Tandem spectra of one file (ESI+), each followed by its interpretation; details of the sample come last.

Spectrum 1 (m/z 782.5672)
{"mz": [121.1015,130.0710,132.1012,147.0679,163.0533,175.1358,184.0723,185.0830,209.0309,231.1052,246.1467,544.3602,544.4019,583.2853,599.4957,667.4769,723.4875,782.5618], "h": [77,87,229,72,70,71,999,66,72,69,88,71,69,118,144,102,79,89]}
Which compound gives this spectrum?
Probably PC 36:4, C44H80NO8P, as [M+H]+. (p = 0.74). Eluted at 7.0 min.
Fragment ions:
  782.5618 C44H81NO8P+ precursor
  723.4875 C41H72O8P+ loss of C3H9N
  246.1467 C15H20NO2+
  163.0533 C13H7+
  132.1012 C6H14NO2+
  121.1015 C9H13+

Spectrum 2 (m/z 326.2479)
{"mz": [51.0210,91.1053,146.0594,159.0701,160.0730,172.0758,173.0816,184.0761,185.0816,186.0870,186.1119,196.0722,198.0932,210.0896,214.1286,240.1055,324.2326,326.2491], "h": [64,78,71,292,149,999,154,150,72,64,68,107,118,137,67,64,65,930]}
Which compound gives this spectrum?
The ion is C22H32NO+. A better scan would help confirm this. (p = 0.92). Eluted at 7.3 min.
Fragment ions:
  326.2491 C22H32NO+ precursor
  172.0758 C11H10NO+ loss of C11H22
  146.0594 C9H8NO+ loss of C13H24
Ranked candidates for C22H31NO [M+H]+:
  2-[(Z)-dodec-7-enyl]-1-methylquinolin-4-one, CCCCC=CCCCCCCc1cc(=O)c2ccccc2n1C: 0.08
  3-[(E)-dodec-1-enyl]-2-methyl-1H-quinolin-4-one, CCCCCCCCCCC=Cc1c(C)[nH]c2ccccc2c1=O: 0.07
  2-[(Z)-dodec-5-enyl]-1-methylquinolin-4-one, CCCCCCC=CCCCCc1cc(=O)c2ccccc2n1C: 0.06
  2-[(Z)-dodec-3-enyl]-1-methylquinolin-4-one, CCCCCCCCC=CCCc1cc(=O)c2ccccc2n1C: 0.03
  none of these: 0.76

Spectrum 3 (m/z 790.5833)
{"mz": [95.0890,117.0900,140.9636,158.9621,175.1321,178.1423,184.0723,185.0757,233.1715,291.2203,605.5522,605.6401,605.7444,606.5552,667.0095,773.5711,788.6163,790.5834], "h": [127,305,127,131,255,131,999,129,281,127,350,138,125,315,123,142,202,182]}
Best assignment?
No formula scored well. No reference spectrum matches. Eluted at 6.4 min.

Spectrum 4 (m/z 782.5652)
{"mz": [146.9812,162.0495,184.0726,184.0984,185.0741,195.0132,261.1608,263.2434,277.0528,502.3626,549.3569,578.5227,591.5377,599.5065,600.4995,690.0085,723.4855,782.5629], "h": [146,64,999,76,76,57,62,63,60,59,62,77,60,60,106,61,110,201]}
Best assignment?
Likely formula C44H80NO8P ([M+H]+, ion C44H81NO8P+). Class: Glycerophospholipids. (p = 0.90). Eluted at 7.5 min.
Fragment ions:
  782.5629 C44H81NO8P+ precursor
  600.4995 C38H66NO4+ loss of C6H15O4P
  502.3626 C27H53NO5P+

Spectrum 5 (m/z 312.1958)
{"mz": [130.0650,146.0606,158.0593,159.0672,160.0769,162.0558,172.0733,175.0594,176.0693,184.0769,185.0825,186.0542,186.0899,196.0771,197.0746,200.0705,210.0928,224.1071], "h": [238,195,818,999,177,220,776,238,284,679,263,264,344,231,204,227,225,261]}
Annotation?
Fragments with one fitting formula: 130.0650 C9H8N+. Often a marker: 130.0650 (indole methylene); isomers are possible. No formula scored well. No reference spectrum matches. Eluted at 6.5 min.

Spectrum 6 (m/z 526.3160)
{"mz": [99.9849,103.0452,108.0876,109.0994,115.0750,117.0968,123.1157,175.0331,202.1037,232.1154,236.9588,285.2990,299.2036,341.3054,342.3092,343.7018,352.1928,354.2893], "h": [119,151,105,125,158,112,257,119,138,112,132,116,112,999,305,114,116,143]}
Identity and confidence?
Tentatively the lipid LPS 18:0 (C24H48NO9P, [M+H]+). Eluted at 7.1 min.

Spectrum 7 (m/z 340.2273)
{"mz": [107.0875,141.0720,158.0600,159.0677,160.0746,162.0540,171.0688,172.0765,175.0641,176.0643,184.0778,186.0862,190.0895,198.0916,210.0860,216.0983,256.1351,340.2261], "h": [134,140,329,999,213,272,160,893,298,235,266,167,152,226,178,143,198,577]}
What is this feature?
The ion is C22H30NO2+. Eluted at 6.9 min.

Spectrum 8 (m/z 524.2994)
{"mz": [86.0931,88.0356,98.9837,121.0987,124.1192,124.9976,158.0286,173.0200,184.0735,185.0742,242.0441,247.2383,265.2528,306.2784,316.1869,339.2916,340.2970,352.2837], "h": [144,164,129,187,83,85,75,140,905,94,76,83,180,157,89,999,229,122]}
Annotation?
The ion is C24H47NO9P+. Eluted at 6.8 min.

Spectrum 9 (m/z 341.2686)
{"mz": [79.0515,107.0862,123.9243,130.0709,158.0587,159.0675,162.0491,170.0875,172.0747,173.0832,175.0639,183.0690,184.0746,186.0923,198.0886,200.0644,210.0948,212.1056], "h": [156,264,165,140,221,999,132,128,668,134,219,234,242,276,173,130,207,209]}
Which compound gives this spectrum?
Fragments with one fitting formula: 107.0862 C8H11+. No formula scored well. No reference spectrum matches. Eluted at 6.9 min.

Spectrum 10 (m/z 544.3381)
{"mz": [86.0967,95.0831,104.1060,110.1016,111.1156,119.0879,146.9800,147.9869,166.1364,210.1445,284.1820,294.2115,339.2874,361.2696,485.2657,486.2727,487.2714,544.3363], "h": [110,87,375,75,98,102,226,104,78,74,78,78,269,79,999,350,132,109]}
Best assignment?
Tentatively the lipid LPC 20:4 (C28H50NO7P, [M+H]+). (p = 0.57). Eluted at 6.9 min.
Fragment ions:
  544.3363 C28H51NO7P+ precursor
  485.2657 C25H42O7P+ loss of C3H9N
  361.2696 C23H37O3+ loss of C5H14NO4P
  339.2874 C21H39O3+
  111.1156 C8H15+
  104.1060 C5H14NO+
  86.0967 C5H12N+

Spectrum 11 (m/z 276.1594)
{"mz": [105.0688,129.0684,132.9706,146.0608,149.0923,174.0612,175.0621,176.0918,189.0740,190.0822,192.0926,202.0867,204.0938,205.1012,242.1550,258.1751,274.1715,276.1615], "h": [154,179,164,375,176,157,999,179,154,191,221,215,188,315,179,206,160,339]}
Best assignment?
Tentative composition C16H22NO3+. (p = 0.63). Eluted at 6.7 min.
Fragment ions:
  276.1615 C16H22NO3+ precursor
  205.1012 C16H13+ loss of H9NO3
  202.0867 C12H12NO2+ loss of C4H10O
  146.0608 C9H8NO+ loss of C7H14O2
  129.0684 C10H9+ loss of C6H13NO3
  105.0688 C8H9+ loss of C8H13NO3

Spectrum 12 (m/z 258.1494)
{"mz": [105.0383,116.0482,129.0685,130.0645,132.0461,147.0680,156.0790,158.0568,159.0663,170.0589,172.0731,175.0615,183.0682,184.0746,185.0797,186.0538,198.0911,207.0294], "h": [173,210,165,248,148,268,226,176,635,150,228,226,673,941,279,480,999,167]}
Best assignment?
Ranked ion formulas (unconfirmed): C16H20NO2+, score 0.89. If right, neutral C16H19NO2, [M+H]+. Assuming C16H20NO2+: main product ions: 198.0911 C13H12NO+, 186.0538 C11H8NO2+, 170.0589 C11H8NO+, 156.0790 C11H10N+, 130.0645 C9H8N+, 129.0685 C10H9+, 116.0482 C8H6N+. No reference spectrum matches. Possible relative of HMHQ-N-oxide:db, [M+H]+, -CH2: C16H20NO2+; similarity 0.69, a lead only. Eluted at 5.3 min.

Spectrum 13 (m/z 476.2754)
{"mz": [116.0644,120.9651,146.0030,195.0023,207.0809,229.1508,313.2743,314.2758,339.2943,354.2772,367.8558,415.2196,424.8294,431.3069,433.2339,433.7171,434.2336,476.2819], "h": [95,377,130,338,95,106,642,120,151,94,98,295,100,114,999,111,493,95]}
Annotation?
Tentatively the lipid LPE 16:0 (C21H44NO7P, [M+Na]+). (p = 0.54). Eluted at 6.7 min.
Fragment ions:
  433.2339 C19H39NaO7P+ loss of C2H5N
  415.2196 C19H37NaO6P+ loss of C2H7NO
  354.2772 C17H41NO4P+ loss of C4H3NaO3
  313.2743 C19H37O3+ loss of C2H7NNaO4P
  195.0023 C3H9NaO6P+

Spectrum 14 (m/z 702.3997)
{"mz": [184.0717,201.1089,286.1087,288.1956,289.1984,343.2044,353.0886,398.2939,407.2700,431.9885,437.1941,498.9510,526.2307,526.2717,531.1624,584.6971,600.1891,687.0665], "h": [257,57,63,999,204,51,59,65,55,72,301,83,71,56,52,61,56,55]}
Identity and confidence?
Ranked ion formulas (unconfirmed): C42H56NO8+, score 0.12. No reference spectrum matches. Eluted at 6.3 min.

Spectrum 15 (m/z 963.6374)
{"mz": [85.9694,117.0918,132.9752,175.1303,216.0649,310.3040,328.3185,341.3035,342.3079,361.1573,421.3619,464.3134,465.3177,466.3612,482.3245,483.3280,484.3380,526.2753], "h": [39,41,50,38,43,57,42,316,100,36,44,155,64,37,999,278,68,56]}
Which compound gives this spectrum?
Tentative composition C46H97N2O14P2+. A better scan would help confirm this. (p = 0.69). Eluted at 7.4 min.
Fragment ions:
  421.3619 C22H49N2O5+
  341.3035 C21H41O3+
  328.3185 C20H42NO2+
  216.0649 C12H10NO3+
  132.9752 C3HO6+
  117.0918 C6H13O2+

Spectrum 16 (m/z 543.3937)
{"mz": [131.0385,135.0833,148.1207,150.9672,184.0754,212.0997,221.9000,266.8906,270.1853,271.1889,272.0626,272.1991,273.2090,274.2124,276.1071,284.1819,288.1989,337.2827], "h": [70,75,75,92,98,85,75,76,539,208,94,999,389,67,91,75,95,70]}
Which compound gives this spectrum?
Tentative composition C36H51N2O2+. A better scan would help confirm this. (p = 0.81). Eluted at 6.3 min.
Fragment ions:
  337.2827 C20H37N2O2+
  272.1991 C18H26NO+
  270.1853 C18H24NO+

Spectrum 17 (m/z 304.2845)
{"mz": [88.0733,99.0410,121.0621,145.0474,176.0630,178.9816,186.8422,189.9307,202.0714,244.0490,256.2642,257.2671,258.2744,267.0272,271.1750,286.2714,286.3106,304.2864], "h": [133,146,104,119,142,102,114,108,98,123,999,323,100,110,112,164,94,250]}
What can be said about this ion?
The ion is C17H38NO3+. Much of the strong signal is not assigned to this ion. Eluted at 6.0 min.

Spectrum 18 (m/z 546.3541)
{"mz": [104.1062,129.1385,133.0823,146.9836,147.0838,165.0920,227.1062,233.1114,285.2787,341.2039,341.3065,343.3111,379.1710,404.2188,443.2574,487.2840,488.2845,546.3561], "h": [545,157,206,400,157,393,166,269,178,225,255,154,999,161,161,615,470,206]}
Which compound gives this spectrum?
Probably LPC 18:0, C26H54NO7P, as [M+Na]+. A better scan would help confirm this. (p = 0.75). Eluted at 7.4 min.
Fragment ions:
  546.3561 C26H54NNaO7P+ precursor
  404.2188 C17H36NNaO6P+ loss of C9H18O
  285.2787 C18H37O2+
  227.1062 C15H15O2+
  146.9836 C4H4O4P+
  104.1062 C5H14NO+

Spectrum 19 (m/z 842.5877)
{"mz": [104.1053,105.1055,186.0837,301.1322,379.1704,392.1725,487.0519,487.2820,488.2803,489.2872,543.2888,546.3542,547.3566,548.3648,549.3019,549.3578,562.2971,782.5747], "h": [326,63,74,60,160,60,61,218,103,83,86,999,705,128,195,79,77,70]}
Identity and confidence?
Tentative composition C46H85NO10P+. A better scan would help confirm this. (p = 0.81). Eluted at 7.4 min.
Fragment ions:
  548.3648 C28H55NO7P+
  546.3542 C28H53NO7P+
  487.2820 C25H44O7P+
  104.1053 C5H14NO+

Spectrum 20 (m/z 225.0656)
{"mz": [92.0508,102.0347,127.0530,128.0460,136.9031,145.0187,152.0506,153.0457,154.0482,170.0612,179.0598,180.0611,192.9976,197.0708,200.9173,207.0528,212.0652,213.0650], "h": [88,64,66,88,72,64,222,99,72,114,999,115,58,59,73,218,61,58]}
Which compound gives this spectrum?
Tentatively phenazine-1-carboxylic acid, O=C(O)c1cccc2nc3ccccc3nc12 or a related isomer (C13H8N2O2, [M+H]+). A better scan would help confirm this. (p = 0.53). Eluted at 4.6 min.
Fragment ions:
  207.0528 C13H7N2O+ loss of H2O
  197.0708 C12H9N2O+ loss of CO
  179.0598 C12H7N2+ loss of CH2O2
  127.0530 C10H7+ loss of C3H2N2O2
  102.0347 C7H4N+ loss of C6H5NO2

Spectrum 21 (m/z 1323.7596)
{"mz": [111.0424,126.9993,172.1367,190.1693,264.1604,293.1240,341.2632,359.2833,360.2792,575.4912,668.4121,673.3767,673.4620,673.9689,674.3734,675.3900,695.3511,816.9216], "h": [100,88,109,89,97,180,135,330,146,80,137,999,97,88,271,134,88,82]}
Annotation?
Tentative composition C64H116NaO26+. This ion alone may not settle the call. Much of the strong signal is not assigned to this ion. Eluted at 7.0 min.

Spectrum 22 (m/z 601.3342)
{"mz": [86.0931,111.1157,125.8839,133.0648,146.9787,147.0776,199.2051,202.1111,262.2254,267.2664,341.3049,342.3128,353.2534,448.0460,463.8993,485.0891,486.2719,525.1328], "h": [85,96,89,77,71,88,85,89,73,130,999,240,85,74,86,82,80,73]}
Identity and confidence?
Tentatively the lipid LPI 18:0 (C27H53O12P, [M+H]+). (p = 0.65). Eluted at 7.0 min.
Fragment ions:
  353.2534 C17H37O7+
  341.3049 C21H41O3+
  267.2664 C18H35O+
  199.2051 C13H27O+
  133.0648 C9H9O+
  111.1157 C8H15+

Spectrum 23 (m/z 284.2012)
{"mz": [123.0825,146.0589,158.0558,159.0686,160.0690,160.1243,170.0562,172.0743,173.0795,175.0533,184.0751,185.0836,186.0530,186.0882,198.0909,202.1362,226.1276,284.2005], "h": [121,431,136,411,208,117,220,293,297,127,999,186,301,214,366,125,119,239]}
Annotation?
Ranked ion formulas (unconfirmed): C19H26NO+, score 0.79. If right, neutral C19H25NO, [M+H]+. Assuming C19H26NO+: assigned ions: 198.0909 C13H12NO+, 172.0743 C11H10NO+, 146.0589 C9H8NO+. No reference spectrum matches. Eluted at 6.7 min.

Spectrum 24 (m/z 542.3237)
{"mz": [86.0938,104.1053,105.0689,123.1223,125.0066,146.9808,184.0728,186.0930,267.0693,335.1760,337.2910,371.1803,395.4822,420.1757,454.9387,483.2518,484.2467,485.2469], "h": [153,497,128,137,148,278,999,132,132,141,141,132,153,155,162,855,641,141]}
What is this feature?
Probably LPC 20:5, C28H48NO7P, as [M+H]+. (p = 0.74). Eluted at 6.5 min.
Fragment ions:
  484.2467 C24H39NO7P+ loss of C4H10
  483.2518 C25H40O7P+ loss of C3H9N
  335.1760 C19H28O3P+
  105.0689 C8H9+
  104.1053 C5H14NO+

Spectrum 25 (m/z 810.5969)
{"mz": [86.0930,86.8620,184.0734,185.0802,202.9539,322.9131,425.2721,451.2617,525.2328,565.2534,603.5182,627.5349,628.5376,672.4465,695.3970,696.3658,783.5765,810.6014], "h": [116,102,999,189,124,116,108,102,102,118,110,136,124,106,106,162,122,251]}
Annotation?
Probably PC 38:4, C46H84NO8P, as [M+H]+. (p = 0.74). Eluted at 7.0 min.
Fragment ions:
  810.6014 C46H85NO8P+ precursor
  627.5349 C41H71O4+ loss of C5H14NO4P
  451.2617 C25H40O5P+
  185.0802 C9H13O4+

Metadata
Study organism: Homo sapiens
Instrument: maXis
Preparation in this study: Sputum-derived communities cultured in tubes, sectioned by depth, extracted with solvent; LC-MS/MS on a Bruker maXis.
Material: sputum culture section
Data set: 3D WinCF Tubes
